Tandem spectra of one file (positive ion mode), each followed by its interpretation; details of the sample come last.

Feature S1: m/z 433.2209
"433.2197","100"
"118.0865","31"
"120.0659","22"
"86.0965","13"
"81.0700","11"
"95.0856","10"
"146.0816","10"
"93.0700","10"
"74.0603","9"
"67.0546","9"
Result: Fragments with one fitting formula: 146.0816 C6H12NO3+, 120.0659 C4H10NO3+, 118.0865 C5H12NO2+, 95.0856 C7H11+, 93.0700 C7H9+, 86.0965 C5H12N+, 81.0700 C6H9+, 74.0603 C3H8NO+. Elutes at 199 s.

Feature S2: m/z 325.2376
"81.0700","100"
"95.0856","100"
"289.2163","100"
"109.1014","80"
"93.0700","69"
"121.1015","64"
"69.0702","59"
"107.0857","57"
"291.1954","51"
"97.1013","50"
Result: Mass differences fit 2 H2O to 289.2163. Fragments with one fitting formula: 121.1015 C9H13+, 109.1014 C8H13+, 107.0857 C8H11+, 97.1013 C7H13+, 95.0856 C7H11+, 93.0700 C7H9+, 81.0700 C6H9+, 69.0702 C5H9+. Elutes at 202 s.

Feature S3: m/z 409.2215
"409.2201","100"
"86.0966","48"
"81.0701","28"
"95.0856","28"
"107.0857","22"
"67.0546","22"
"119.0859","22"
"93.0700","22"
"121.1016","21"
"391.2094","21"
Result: Ranked ion formulas (unconfirmed): C21H28F3N4O+ (score 0.26, explains 90%). Fragments with one fitting formula: 121.1016 C9H13+, 119.0859 C9H11+, 107.0857 C8H11+, 95.0856 C7H11+, 93.0700 C7H9+, 86.0966 C5H12N+, 81.0701 C6H9+, 67.0546 C5H7+. Elutes at 204 s.

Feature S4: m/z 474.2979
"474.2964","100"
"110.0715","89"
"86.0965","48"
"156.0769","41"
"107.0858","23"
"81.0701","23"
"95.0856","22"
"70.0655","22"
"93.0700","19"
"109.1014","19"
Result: Ion formula C26H40N3O5+; adduct and structure open. A better scan would help confirm this. Confidence 0.90. Elutes at 206 s.

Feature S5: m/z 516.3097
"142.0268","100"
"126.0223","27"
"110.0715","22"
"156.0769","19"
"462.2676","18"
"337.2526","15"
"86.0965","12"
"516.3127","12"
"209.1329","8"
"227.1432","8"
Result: Fragments with one fitting formula: 156.0769 C6H10N3O2+, 110.0715 C5H8N3+, 86.0965 C5H12N+. Elutes at 209 s.

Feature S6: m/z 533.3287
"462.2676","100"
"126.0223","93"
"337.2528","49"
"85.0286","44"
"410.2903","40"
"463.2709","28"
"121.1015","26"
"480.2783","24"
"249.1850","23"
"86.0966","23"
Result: Fragments with one fitting formula: 121.1015 C9H13+, 86.0966 C5H12N+, 85.0286 C4H5O2+. Elutes at 211 s.

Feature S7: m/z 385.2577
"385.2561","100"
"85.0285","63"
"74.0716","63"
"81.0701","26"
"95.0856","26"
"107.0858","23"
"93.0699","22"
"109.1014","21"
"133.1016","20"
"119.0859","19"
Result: Fragments with one fitting formula: 133.1016 C10H13+, 109.1014 C8H13+, 107.0858 C8H11+, 95.0856 C7H11+, 93.0699 C7H9+, 85.0285 C4H5O2+, 81.0701 C6H9+, 74.0716 C2H8N3+. Elutes at 217 s.

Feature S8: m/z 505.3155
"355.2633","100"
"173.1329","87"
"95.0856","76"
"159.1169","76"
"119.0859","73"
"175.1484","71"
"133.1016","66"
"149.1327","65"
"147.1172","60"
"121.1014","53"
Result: Fragments with one fitting formula: 173.1329 C13H17+, 159.1169 C12H15+, 149.1327 C11H17+, 147.1172 C11H15+, 133.1016 C10H13+, 121.1014 C9H13+, 119.0859 C9H11+, 95.0856 C7H11+. Elutes at 234 s.

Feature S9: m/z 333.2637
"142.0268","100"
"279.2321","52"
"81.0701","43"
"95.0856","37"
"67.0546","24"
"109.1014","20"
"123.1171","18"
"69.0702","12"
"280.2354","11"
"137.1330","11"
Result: Peaks explained: 279.2321 C18H31O2+, 95.0856 C7H11+, 81.0701 C6H9+, 67.0546 C5H7+. Ion C18H37O5+, likely [M+H]+ of C18H36O5; structure open. Likely class: Fatty Acyls. Confidence 0.96. Elutes at 238 s.
Chance of each structure for C18H36O5 [M+H]+: CCCCCC(O)C(O)CC(O)CCCCCCCCC(=O)O (in silico) (5%) | 9,10,13-trihydroxystearic acid, CCCCCC(O)CCC(O)C(O)CCCCCCCC(=O)O (4%) | 9,12,13-trihydroxyoctadecanoic acid, CCCCCC(O)C(O)CCC(O)CCCCCCCC(=O)O (in silico) (3%) | not listed (88%)

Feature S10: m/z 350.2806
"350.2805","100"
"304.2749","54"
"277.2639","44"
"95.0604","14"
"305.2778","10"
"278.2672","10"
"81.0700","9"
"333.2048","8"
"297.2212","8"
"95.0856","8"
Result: Fragment formulas: 304.2749 C19H34N3+, 277.2639 C18H33N2+, 95.0604 C5H7N2+. Tentative composition C20H36N3O2+. Confidence 0.80. Elutes at 242 s.

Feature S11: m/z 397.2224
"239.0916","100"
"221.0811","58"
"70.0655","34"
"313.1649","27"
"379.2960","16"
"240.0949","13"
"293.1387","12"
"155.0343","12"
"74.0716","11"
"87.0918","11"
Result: Fragments with one fitting formula: 155.0343 C7H7O4+, 87.0918 C4H11N2+, 74.0716 C2H8N3+, 70.0655 C4H8N+. Elutes at 245 s.

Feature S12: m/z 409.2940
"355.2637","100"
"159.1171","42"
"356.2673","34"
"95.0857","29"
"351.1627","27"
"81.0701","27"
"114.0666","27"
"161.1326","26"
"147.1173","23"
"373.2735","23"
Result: Fragment formulas: 355.2637 C24H35O2+, 161.1326 C12H17+, 159.1171 C12H15+, 147.1173 C11H15+, 95.0857 C7H11+, 81.0701 C6H9+. Likely cholic acid, CC(CCC(=O)O)C1CCC2C3C(O)CC4CC(O)CCC4(C)C3CC(O)C12C or a close isomer (C24H40O5, [M+H]+). Likely class: Steroids and steroid derivatives. Confidence 0.70. Elutes at 248 s.

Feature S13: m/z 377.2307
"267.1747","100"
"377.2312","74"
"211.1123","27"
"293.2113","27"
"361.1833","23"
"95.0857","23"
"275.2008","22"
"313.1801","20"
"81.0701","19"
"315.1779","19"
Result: Fragments with one fitting formula: 95.0857 C7H11+, 81.0701 C6H9+. Elutes at 253 s.

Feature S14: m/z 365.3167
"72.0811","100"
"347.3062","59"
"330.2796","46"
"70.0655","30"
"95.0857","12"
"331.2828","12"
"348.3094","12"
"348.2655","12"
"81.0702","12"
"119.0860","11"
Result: Assigned ions: 347.3062 C22H39N2O+, 330.2796 C22H36NO+, 72.0811 C4H10N+. Tentatively the lipid FA 18:3;O amide of putrescine (C22H40N2O2, [M+H]+). Confidence 0.81. Elutes at 254 s.

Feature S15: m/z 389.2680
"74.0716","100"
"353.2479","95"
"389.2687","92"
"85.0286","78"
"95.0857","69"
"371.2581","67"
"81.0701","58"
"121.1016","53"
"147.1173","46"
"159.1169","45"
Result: Fragments: 371.2581 C24H35O3+, 353.2479 C24H33O2+, 95.0857 C7H11+, 85.0286 C4H5O2+. Ion formula C24H37O4+; adduct and structure open. Likely class: Steroids and steroid derivatives. Confidence 1.00. Elutes at 254 s.

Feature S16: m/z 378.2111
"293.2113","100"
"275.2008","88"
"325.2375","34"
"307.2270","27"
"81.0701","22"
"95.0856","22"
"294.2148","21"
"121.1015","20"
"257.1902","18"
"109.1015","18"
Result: Tentative composition C21H32NO3S+. A better scan would help confirm this. Confidence 0.67. Elutes at 254 s.

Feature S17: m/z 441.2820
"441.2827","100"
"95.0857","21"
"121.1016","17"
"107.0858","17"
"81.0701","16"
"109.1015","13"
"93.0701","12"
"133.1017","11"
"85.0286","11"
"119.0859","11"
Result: Tentatively the lipid LPC 12:0 (C20H42NO7P, [M+H]+). What was isolated is the M+1 isotope of that ion. Confidence 0.51. Elutes at 257 s.

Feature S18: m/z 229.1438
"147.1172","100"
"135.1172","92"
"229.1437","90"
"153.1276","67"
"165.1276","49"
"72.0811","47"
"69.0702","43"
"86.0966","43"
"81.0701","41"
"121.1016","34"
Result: Mass differences fit CH2O2 + H2O to 165.1276. Fragments with one fitting formula: 165.1276 C11H17O+, 153.1276 C10H17O+, 135.1172 C10H15+, 121.1016 C9H13+, 86.0966 C5H12N+, 81.0701 C6H9+, 72.0811 C4H10N+, 69.0702 C5H9+. Elutes at 262 s.

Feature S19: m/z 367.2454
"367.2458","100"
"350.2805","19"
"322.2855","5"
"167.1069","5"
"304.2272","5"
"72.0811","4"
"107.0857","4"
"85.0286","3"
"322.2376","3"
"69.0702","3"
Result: Main product ions: 167.1069 C10H15O2+, 107.0857 C8H11+, 85.0286 C4H5O2+. Ion C19H36NaO5+, likely [M+Na]+ of C19H36O5; structure open. Elutes at 264 s.

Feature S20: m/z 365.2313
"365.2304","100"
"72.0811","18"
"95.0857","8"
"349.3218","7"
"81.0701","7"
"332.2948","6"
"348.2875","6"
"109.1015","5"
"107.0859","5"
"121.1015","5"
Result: Fragments with one fitting formula: 121.1015 C9H13+, 109.1015 C8H13+, 107.0859 C8H11+, 95.0857 C7H11+, 81.0701 C6H9+, 72.0811 C4H10N+. Elutes at 271 s.

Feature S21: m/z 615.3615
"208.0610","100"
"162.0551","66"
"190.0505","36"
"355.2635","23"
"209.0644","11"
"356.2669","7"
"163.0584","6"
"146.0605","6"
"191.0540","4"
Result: Fragment formulas: 208.0610 C10H10NO4+, 190.0505 C10H8NO3+, 162.0551 C9H8NO2+. Tentative composition C34H51N2O8+. Likely class: Steroids and steroid derivatives. Confidence 0.65. Elutes at 289 s.

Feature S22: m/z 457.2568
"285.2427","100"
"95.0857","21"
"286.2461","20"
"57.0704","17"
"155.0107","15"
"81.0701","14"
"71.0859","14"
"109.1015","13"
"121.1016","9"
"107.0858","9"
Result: Assigned ions: 285.2427 C17H33O3+, 95.0857 C7H11+. Tentatively the lipid LPG 14:0 (C20H41O9P, [M+H]+). Confidence 0.58. Elutes at 296 s.

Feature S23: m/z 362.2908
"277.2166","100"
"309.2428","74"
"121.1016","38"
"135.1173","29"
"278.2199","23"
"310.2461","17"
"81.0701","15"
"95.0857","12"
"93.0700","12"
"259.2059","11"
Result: Fragments: 309.2428 C19H33O3+, 277.2166 C18H29O2+. Tentatively the lipid FA 18:1;O3 methyl ester (C19H36O5, [M+NH4]+). Confidence 0.68. Elutes at 298 s.

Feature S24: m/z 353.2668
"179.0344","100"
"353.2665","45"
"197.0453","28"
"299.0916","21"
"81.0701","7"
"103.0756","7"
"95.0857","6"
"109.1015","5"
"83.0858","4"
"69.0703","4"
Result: Ion formula C19H38NaO4+; adduct and structure open. This ion alone may not settle the call. Elutes at 304 s.

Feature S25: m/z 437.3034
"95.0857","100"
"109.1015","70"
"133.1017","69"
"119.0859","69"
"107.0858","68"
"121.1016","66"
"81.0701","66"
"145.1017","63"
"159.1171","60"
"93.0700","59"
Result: Ranked ion formulas (unconfirmed): C22H46O6P+ (score 0.31, explains 100%); C27H42NaO3+ (score 0.10, explains 100%). Fragments with one fitting formula: 145.1017 C11H13+, 133.1017 C10H13+, 121.1016 C9H13+, 119.0859 C9H11+, 109.1015 C8H13+, 107.0858 C8H11+, 95.0857 C7H11+, 81.0701 C6H9+. Elutes at 306 s.

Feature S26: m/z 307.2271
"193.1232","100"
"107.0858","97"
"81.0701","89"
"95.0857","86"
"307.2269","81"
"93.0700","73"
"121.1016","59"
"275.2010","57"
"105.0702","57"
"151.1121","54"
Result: Main product ions: 193.1232 C12H17O2+, 107.0858 C8H11+. Tentatively the lipid MG 16:3 (C19H32O4, [M+H-H2O]+). Confidence 0.55. Elutes at 306 s.

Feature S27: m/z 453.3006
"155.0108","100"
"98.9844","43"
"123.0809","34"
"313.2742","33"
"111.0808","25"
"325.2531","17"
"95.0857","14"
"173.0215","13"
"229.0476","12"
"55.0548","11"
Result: Tentative composition C29H41O4+. A better scan would help confirm this. Elutes at 308 s.

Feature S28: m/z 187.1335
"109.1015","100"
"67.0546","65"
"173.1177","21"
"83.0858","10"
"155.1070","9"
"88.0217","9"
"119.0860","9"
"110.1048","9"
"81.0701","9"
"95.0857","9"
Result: Assigned ions: 173.1177 C9H17O3+, 155.1070 C9H15O2+, 119.0860 C9H11+, 109.1015 C8H13+, 83.0858 C6H11+, 67.0546 C5H7+. Ion C10H19O3+, likely [M+H]+ of C10H18O3; structure open. Confidence 0.78. Elutes at 310 s.
Chance of each structure for C10H18O3 [M+H]+: Methyl 9-oxononanoate, COC(=O)CCCCCCCC=O (23%) | not listed (77%)

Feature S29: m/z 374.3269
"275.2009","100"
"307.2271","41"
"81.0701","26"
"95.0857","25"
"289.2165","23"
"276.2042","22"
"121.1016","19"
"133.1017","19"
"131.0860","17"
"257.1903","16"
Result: Fragments with one fitting formula: 133.1017 C10H13+, 131.0860 C10H11+, 121.1016 C9H13+, 95.0857 C7H11+, 81.0701 C6H9+. Elutes at 311 s.

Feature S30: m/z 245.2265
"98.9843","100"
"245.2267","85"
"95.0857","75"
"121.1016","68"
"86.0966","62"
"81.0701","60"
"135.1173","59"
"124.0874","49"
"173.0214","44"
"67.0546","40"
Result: Fragments with one fitting formula: 135.1173 C10H15+, 121.1016 C9H13+, 95.0857 C7H11+, 81.0701 C6H9+, 67.0546 C5H7+. Elutes at 316 s.

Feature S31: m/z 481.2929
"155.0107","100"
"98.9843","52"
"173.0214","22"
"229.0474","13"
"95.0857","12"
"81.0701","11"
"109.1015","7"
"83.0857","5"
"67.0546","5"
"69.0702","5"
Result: Assigned ions: 155.0107 C3H8O5P+, 98.9843 H4O4P+. Tentatively the lipid LPG O-17:2 (C23H45O8P, [M+H]+). Confidence 0.57. Elutes at 318 s.

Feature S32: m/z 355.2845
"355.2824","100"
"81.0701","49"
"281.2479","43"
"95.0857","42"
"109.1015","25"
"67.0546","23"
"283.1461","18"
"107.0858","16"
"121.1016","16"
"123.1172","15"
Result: Fragments with one fitting formula: 123.1172 C9H15+, 121.1016 C9H13+, 109.1015 C8H13+, 107.0858 C8H11+, 95.0857 C7H11+, 81.0701 C6H9+, 67.0546 C5H7+. Elutes at 320 s.

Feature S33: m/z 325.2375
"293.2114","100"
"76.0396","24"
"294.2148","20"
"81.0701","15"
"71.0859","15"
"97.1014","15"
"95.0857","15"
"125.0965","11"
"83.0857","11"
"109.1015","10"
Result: Assigned ions: 293.2114 C18H29O3+, 125.0965 C8H13O+, 97.1014 C7H13+, 95.0857 C7H11+, 81.0701 C6H9+, 71.0859 C5H11+. Tentatively the lipid FA 18:3;O2 methyl ester (C19H32O4, [M+H]+). Confidence 0.64. Elutes at 321 s.

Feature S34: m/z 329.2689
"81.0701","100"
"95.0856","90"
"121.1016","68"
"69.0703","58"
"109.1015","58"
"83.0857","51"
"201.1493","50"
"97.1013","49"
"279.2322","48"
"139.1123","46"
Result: Fragment formulas: 121.1016 C9H13+, 109.1015 C8H13+, 95.0856 C7H11+, 83.0857 C6H11+, 81.0701 C6H9+, 69.0703 C5H9+. Ion C19H37O4+, likely [M+H]+ of C19H36O4; structure open. Confidence 0.84. Elutes at 321 s.

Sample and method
Species: Mus musculus
MS platform: Q Exactive
Study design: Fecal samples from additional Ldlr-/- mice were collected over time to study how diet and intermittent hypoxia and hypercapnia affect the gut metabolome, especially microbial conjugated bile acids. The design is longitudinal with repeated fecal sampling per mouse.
Material: feces
Study: ApoE hypoxia additional mice for 3D mouse manuscript
Tags: bile acids, murine
Repository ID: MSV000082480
